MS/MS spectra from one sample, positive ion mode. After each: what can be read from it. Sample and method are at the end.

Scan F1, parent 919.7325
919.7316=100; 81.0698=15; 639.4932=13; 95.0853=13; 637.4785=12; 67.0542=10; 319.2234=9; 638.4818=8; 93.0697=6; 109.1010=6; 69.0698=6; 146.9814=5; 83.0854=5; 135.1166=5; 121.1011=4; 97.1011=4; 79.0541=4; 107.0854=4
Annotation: Low-mass fragments fit 135.1166 C10H15+, 121.1011 C9H13+, 109.1010 C8H13+, 107.0854 C8H11+, 97.1011 C7H13+, 95.0853 C7H11+, 93.0697 C7H9+, 83.0854 C6H11+, 81.0698 C6H9+, 79.0541 C6H7+, 69.0698 C5H9+, 67.0542 C5H7+. Formula: undetermined. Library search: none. It comes off at 12.1 min.

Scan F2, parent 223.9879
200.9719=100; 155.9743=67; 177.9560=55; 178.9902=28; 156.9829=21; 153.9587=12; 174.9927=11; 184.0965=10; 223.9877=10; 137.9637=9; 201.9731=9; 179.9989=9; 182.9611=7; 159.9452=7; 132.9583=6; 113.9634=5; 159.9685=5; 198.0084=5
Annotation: Reads as inorganic or metal-containing ion. Confidence 0.80. It comes off at 12.1 min.

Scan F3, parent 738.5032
120.9659=100; 164.0079=69 [C2H8NNaO4P+]; 433.2313=54 [C19H39NaO7P+]; 597.4853=54; 313.2728=31 [C19H37O3+]; 426.2369=31 [C20H38NNaO5P+]; 738.5000=25 [C39H74NNaO8P+ (precursor)]; 81.0697=23 [C6H9+]; 95.0854=19 [C7H11+]; 306.2782=16 [C20H36NO+]; 598.4882=15; 67.0542=14 [C5H7+]; 575.5012=13; 109.1010=11 [C8H13+]; 695.4586=10 [C37H69NaO8P+ (C2H5N lost)]; 57.0700=9 [C4H9+]; 184.0729=9; 93.0698=8 [C7H9+]
Annotation: Best ion formula, uncertain: C39H74NNaO8P+. Likely class: Glycerophospholipids. Confidence 0.81. It comes off at 12.1 min.

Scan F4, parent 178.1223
178.1221=100 [C11H16NO+ (precursor)]; 119.0489=31 [C8H7O+ (C3H9N lost)]; 58.0653=14 [C3H8N+]; 91.0540=5 [C7H7+ (C4H9NO lost)]; 160.0390=4; 136.0753=3 [C8H10NO+ (C3H6 lost)]; 160.0752=2; 162.1022=2; 155.9744=2; 121.0757=2; 120.0524=2; 138.0547=1; 88.0213=1; 138.1022=1; 59.0731=1; 132.1012=1; 136.0865=1; 137.0814=1
Annotation: C11H16NO+; most likely C11H15NO as [M+H]+. No structure assigned. This scan alone may not settle the call. Confidence 0.85. It comes off at 12.1 min.

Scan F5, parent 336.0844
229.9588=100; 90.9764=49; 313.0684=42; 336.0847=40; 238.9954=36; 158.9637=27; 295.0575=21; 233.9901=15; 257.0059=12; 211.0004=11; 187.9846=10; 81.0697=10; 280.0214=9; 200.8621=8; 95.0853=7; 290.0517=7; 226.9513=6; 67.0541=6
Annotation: Low-mass fragments fit 95.0853 C7H11+, 81.0697 C6H9+, 67.0541 C5H7+. Formula: undetermined. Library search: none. It comes off at 12.1 min.

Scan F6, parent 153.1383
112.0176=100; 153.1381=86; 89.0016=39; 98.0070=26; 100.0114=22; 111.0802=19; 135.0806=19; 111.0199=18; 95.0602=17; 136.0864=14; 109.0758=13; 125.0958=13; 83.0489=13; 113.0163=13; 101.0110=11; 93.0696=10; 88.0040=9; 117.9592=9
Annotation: Composition C9H17N2+; not identified further. Another ion of the same compound would help confirm this. Some main peaks are unassigned, so the spectrum may be mixed. It comes off at 12.1 min.

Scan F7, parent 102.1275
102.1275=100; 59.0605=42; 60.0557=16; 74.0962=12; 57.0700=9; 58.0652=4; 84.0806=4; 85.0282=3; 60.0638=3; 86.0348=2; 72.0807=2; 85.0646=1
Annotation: Composition C6H16N+; not identified further. It comes off at 12.1 min.

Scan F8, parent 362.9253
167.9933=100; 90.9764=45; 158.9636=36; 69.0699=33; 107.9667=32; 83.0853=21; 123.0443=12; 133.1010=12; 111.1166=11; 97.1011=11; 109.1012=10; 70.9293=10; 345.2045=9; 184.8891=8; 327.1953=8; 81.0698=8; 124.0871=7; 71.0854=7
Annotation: Reads as inorganic or metal-containing ion. This scan alone may not settle the call. Confidence 0.78. It comes off at 12.1 min.

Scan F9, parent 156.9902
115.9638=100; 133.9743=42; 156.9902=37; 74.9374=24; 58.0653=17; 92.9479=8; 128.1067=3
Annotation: Reads as inorganic or metal-containing ion. Confidence 0.80. It comes off at 12.1 min.

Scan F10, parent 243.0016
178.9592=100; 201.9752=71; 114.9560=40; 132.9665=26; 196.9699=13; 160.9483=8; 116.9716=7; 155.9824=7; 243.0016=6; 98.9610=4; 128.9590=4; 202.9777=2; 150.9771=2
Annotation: Reads as inorganic or metal-containing ion. Confidence 0.80. It comes off at 12.1 min.

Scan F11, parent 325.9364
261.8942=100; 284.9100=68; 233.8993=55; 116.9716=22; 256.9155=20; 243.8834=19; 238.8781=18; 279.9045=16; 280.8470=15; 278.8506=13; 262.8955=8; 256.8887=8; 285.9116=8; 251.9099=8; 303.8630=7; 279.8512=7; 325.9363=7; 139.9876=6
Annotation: Reads as inorganic or metal-containing ion. Confidence 0.80. It comes off at 12.1 min.

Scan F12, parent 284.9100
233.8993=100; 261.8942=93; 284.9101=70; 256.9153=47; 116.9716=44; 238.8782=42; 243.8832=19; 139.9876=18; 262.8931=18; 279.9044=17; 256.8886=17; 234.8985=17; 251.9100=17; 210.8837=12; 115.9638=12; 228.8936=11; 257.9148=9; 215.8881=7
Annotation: Reads as inorganic or metal-containing ion. Confidence 0.80. It comes off at 12.1 min.

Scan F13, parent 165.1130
148.0866=100 [C8H10N3+ (NH3 lost)]; 107.0602=67 [C6H7N2+ (C2H6N2 lost)]; 165.1133=49 [C8H13N4+ (precursor)]; 124.0867=25 [C6H10N3+ (C2H3N lost)]; 142.9666=16; 149.0911=5; 115.9639=5; 156.9901=3; 108.0634=3; 133.9744=2
Annotation: C8H13N4+; most likely C8H12N4 as [M+H]+. No structure assigned. Confidence 0.86. It comes off at 12.1 min.
Structure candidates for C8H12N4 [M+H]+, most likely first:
  5-ethanimidoyl-2,6-dimethylpyrimidin-4-amine, CC(=N)c1c(C)nc(C)nc1N, p=13%
  none of these, p=87%

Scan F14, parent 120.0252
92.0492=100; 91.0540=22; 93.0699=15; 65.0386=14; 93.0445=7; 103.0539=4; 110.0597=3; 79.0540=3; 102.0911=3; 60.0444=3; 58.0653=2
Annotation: Formula: undetermined. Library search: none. It comes off at 12.1 min.

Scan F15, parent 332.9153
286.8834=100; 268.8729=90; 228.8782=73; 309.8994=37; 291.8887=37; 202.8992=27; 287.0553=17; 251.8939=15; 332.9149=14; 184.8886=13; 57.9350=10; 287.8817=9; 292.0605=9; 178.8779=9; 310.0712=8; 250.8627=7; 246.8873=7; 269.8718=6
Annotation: Reads as inorganic or metal-containing ion. Confidence 0.80. It comes off at 12.1 min.

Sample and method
Organism or sample type: Alternaria
Instrument: Q Exactive
Method: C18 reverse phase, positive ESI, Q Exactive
Material: fungal culture extract
Time: 3 weeks
Extract: ethyl acetate
Project: Chemical and Genetic Fungal Diversity
Tags: LCMS, ALTERNARIA
Repository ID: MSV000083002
